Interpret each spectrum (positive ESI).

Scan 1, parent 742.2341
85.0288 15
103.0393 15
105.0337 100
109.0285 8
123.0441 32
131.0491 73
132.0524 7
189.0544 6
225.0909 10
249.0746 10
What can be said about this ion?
Fragments with one fitting formula: 123.0441 C7H7O2+, 109.0285 C6H5O2+, 103.0393 C4H7O3+, 85.0288 C4H5O2+. No confident formula. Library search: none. RT = 206 s

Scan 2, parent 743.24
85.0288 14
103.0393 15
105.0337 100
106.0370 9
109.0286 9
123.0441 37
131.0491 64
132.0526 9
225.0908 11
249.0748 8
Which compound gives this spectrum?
Fragments with one fitting formula: 123.0441 C7H7O2+, 109.0286 C6H5O2+, 103.0393 C4H7O3+, 85.0288 C4H5O2+. No confident formula. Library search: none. RT = 206 s

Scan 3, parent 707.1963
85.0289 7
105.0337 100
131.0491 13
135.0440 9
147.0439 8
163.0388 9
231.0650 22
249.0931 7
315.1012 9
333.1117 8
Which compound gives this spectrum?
Fragments with one fitting formula: 85.0289 C4H5O2+. No confident formula. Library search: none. RT = 206 s

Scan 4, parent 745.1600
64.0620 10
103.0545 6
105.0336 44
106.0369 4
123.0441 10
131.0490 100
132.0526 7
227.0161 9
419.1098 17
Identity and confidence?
Fragments with one fitting formula: 123.0441 C7H7O2+, 103.0545 C8H7+. No confident formula. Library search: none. RT = 208 s

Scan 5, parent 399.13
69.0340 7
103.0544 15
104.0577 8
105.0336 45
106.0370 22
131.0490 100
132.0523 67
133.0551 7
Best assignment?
Fragments with one fitting formula: 103.0544 C8H7+, 69.0340 C4H5O+. No confident formula. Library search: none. RT = 208 s

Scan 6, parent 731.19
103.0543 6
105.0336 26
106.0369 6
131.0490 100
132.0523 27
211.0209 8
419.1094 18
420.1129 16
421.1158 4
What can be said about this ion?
Fragments with one fitting formula: 131.0490 C9H7O+, 103.0543 C8H7+. No confident formula. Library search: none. RT = 208 s

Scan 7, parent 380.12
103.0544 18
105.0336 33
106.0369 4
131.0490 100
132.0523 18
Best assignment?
Tentative composition C22H19O6+. The selected precursor is its M+1 isotope peak. RT = 208 s

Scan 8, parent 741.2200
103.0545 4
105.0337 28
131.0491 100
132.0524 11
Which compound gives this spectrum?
No confident formula. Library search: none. RT = 210 s

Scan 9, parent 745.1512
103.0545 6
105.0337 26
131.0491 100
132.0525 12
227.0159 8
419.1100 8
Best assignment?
Fragments with one fitting formula: 103.0545 C8H7+. No confident formula. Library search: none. RT = 213 s

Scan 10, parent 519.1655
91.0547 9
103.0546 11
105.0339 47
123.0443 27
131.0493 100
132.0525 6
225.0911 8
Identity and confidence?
Fragments with one fitting formula: 123.0443 C7H7O2+, 103.0546 C8H7+, 91.0547 C7H7+. No confident formula. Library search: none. RT = 214 s

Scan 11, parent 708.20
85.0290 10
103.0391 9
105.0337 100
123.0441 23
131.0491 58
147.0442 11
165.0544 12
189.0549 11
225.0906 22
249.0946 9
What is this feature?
Fragments with one fitting formula: 123.0441 C7H7O2+, 103.0391 C4H7O3+, 85.0290 C4H5O2+. No confident formula. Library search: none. RT = 215 s

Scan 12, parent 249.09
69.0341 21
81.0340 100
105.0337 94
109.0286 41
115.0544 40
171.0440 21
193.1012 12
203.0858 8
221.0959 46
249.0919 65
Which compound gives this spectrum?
Fragments with one fitting formula: 115.0544 C9H7+, 109.0286 C6H5O2+, 81.0340 C5H5O+, 69.0341 C4H5O+. No confident formula. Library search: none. RT = 215 s

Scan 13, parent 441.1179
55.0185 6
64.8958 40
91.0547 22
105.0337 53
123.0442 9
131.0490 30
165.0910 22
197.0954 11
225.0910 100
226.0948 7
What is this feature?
Fragments with one fitting formula: 123.0442 C7H7O2+, 91.0547 C7H7+. No confident formula. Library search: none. RT = 216 s

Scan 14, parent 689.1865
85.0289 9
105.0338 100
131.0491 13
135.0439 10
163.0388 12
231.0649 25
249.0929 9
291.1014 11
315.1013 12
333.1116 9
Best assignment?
Fragments with one fitting formula: 85.0289 C4H5O2+. No confident formula. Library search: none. RT = 216 s

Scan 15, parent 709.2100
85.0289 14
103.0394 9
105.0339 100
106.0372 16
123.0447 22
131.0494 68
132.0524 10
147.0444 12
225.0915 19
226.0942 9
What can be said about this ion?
Fragments with one fitting formula: 123.0447 C7H7O2+, 103.0394 C4H7O3+, 85.0289 C4H5O2+. No confident formula. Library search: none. RT = 216 s

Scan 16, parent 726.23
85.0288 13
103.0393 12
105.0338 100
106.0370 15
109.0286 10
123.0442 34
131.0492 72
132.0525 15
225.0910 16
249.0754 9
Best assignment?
Tentative composition C36H38NO15+. The selected precursor is its M+2 isotope peak. RT = 217 s

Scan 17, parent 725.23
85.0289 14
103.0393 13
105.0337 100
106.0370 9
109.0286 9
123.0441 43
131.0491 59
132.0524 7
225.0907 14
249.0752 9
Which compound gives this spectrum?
Tentative composition C36H38NO15+. The selected precursor is its M+1 isotope peak. RT = 218 s

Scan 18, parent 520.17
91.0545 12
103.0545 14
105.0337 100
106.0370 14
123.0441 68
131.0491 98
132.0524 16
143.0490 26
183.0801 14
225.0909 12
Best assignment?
Fragments with one fitting formula: 143.0490 C10H7O+, 123.0441 C7H7O2+, 103.0545 C8H7+, 91.0545 C7H7+. No confident formula. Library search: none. RT = 219 s

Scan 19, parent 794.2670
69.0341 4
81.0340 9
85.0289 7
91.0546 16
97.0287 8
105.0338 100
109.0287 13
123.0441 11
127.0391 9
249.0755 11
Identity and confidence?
Fragments with one fitting formula: 127.0391 C6H7O3+, 123.0441 C7H7O2+, 109.0287 C6H5O2+, 97.0287 C5H5O2+, 91.0546 C7H7+, 85.0289 C4H5O2+, 81.0340 C5H5O+. No confident formula. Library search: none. RT = 220 s

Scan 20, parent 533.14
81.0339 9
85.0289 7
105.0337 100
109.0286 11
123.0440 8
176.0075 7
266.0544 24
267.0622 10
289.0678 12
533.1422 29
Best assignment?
Fragments with one fitting formula: 123.0440 C7H7O2+, 109.0286 C6H5O2+, 85.0289 C4H5O2+, 81.0339 C5H5O+. No confident formula. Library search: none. RT = 226 s

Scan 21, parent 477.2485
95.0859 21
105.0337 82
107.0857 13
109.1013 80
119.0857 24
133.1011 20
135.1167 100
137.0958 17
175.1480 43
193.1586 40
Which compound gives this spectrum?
Fragments with one fitting formula: 137.0958 C9H13O+, 135.1167 C10H15+, 133.1011 C10H13+, 119.0857 C9H11+, 109.1013 C8H13+, 107.0857 C8H11+, 95.0859 C7H11+. No confident formula. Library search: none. RT = 226 s

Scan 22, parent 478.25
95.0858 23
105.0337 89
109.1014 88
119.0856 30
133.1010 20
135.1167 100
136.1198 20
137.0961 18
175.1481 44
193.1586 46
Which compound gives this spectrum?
Tentative composition C26H37O8+. The selected precursor is its M+1 isotope peak. RT = 227 s

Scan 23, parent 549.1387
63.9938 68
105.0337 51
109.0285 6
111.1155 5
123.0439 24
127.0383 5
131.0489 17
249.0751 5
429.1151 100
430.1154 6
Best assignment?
Fragments with one fitting formula: 131.0489 C9H7O+, 123.0439 C7H7O2+, 109.0285 C6H5O2+. No confident formula. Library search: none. RT = 228 s

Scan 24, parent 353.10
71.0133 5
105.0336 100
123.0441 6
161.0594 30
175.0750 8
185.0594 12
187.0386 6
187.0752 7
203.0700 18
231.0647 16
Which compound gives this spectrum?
Fragments with one fitting formula: 123.0441 C7H7O2+, 71.0133 C3H3O2+. No confident formula. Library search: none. RT = 232 s

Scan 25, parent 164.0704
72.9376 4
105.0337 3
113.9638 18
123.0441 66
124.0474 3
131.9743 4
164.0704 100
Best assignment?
Fragments with one fitting formula: 123.0441 C7H7O2+. No confident formula. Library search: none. RT = 234 s

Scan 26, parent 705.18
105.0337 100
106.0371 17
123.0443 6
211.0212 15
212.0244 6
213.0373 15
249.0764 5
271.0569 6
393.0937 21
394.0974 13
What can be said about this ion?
Fragments with one fitting formula: 123.0443 C7H7O2+. No confident formula. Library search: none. RT = 234 s

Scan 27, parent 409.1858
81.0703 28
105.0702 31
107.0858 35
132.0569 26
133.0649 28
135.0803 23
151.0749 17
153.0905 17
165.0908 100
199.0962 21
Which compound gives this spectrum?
Fragments with one fitting formula: 135.0803 C9H11O+, 107.0858 C8H11+, 105.0702 C8H9+, 81.0703 C6H9+. No confident formula. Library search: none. RT = 235 s

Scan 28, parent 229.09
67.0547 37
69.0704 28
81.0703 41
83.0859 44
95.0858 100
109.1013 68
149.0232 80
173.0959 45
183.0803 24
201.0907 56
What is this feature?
Fragments with one fitting formula: 109.1013 C8H13+, 95.0858 C7H11+, 83.0859 C6H11+, 81.0703 C6H9+, 69.0704 C5H9+, 67.0547 C5H7+. No confident formula. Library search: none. RT = 235 s

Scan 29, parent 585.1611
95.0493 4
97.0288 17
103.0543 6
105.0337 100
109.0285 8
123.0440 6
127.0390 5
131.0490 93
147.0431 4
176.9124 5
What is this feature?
Fragments with one fitting formula: 127.0390 C6H7O3+, 123.0440 C7H7O2+, 109.0285 C6H5O2+, 103.0543 C8H7+, 97.0288 C5H5O2+. No confident formula. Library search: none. RT = 238 s

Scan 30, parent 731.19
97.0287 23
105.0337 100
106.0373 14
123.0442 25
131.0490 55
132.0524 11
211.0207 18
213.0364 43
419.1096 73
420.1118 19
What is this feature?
Fragments with one fitting formula: 123.0442 C7H7O2+, 97.0287 C5H5O2+. No confident formula. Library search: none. RT = 238 s

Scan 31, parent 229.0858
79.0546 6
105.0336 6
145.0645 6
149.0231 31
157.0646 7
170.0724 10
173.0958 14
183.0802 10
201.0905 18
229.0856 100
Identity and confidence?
Fragments with one fitting formula: 157.0646 C11H9O+, 149.0231 C8H5O3+, 145.0645 C10H9O+, 79.0546 C6H7+. No confident formula. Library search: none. RT = 239 s

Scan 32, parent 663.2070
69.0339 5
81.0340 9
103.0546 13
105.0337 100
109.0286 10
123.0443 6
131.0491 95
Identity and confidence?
Fragments with one fitting formula: 123.0443 C7H7O2+, 109.0286 C6H5O2+, 103.0546 C8H7+, 81.0340 C5H5O+. No confident formula. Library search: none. RT = 241 s

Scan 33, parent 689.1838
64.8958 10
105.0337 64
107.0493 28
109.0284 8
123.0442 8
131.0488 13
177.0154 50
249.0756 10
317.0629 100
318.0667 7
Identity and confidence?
Fragments with one fitting formula: 131.0488 C9H7O+, 123.0442 C7H7O2+, 109.0284 C6H5O2+, 107.0493 C7H7O+. No confident formula. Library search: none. RT = 244 s

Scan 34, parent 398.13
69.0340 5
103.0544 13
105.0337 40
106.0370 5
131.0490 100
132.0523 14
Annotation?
Tentative composition C22H21O7+. The selected precursor is its M+1 isotope peak. RT = 252 s

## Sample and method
Sample origin: Euphorbiaceae
Instrument: Q-Exactive Plus
Preparation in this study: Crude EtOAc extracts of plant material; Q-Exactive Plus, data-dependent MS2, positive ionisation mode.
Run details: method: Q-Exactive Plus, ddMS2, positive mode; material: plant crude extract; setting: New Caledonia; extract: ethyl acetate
Data set: New Caledonian Euphorbiaceae part1
